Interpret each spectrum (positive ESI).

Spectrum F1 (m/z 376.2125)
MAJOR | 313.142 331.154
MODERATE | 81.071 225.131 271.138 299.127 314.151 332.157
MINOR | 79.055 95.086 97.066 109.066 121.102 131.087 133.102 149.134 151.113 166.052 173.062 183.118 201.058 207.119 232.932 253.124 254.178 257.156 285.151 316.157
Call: Ion formula probably C21H30NO5+. This scan alone may not settle the call. Estimated probability 0.61. Observed at 263 s.
Fragment ions: 331.154 C19H23O5+ (C2H7N lost) | 314.151 C19H22O4+• | 313.142 C19H21O4+ (C2H9NO lost) | 299.127 C18H19O4+ (C3H11NO lost) | 109.066 C7H9O+ | 95.086 C7H11+ | 81.071 C6H9+

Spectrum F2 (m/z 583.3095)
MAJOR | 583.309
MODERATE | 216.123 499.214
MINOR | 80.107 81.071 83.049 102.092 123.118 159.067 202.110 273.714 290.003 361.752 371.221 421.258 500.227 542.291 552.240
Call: Ion formula probably C28H48NaO11+. Another ion of the same compound would help confirm this. Observed at 261 s.

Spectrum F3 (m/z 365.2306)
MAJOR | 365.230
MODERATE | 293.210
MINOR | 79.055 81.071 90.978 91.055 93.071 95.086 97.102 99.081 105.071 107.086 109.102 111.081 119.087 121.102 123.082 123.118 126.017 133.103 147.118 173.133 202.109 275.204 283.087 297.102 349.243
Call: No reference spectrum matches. Formula candidates: C21H33O5+ (score 0.18, explains 65%). Low-mass fragments fit 147.118 C11H15+, 109.102 C8H13+, 107.086 C8H11+, 99.081 C6H11O+, 95.086 C7H11+, 81.071 C6H9+. Observed at 260 s.

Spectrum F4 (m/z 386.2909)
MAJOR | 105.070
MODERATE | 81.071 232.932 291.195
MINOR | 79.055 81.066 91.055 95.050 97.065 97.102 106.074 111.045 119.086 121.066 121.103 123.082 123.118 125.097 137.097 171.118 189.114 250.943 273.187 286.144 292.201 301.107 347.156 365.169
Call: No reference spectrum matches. Formula candidates: C21H40NO5+ (score 0.57, explains 60%). Under C21H40NO5+: main product ions: 291.195 C18H27O3+, 273.187 C18H25O2+, 125.097 C8H13O+, 121.066 C8H9O+, 119.086 C9H11+, 105.070 C8H9+, 97.102 C7H13+, 97.065 C6H9O+, 95.050 C6H7O+, 81.071 C6H9+, 79.055 C6H7+. Observed at 263 s.

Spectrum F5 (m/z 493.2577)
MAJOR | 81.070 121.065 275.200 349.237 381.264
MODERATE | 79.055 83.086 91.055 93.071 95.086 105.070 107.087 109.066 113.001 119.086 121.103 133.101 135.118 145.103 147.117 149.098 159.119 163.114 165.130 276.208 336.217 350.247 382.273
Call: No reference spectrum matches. No confident formula. Low-mass fragments fit 147.117 C11H15+, 133.101 C10H13+, 119.086 C9H11+, 107.087 C8H11+, 105.070 C8H9+, 95.086 C7H11+, 93.071 C7H9+, 91.055 C7H7+, 83.086 C6H11+, 81.070 C6H9+, 79.055 C6H7+. Commonly read as 91.055 (benzyl or tropylium), though other structures fit. Observed at 262 s.

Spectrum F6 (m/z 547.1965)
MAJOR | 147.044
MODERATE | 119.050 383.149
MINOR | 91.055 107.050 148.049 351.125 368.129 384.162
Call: Ion C31H31O9+, likely [M+H]+ of C31H30O9; structure open. Estimated probability 0.72. Observed at 265 s.
Fragment ions: 383.149 C22H23O6+ | 351.125 C21H19O5+ | 147.044 C9H7O2+

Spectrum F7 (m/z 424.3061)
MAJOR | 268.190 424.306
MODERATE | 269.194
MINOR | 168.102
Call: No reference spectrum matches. Formula candidates: C24H42NO5+ (score 0.80, explains 63%). Under C24H42NO5+: fragment formulas: 268.190 C15H26NO3+, 168.102 C9H14NO2+. Observed at 265 s.

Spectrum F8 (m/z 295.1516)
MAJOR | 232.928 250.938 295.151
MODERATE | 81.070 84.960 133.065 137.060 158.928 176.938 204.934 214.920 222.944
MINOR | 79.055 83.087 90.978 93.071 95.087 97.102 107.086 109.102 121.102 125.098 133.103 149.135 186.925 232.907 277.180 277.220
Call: Ion formula probably C14H24NaO5+. This scan alone may not settle the call. Some main peaks are unassigned, so the spectrum may be mixed. Observed at 264 s.

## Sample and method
Organism or sample type: Zea mays with Bacillus subtilis
Acquired on: Q-Exactive
Preparation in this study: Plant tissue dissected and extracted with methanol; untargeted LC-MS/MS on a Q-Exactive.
Treatment: Bacillus subtilis inoculation
Extract: methanol
Material: corn plant tissue
Project: Corn-Bacillus Interaction V
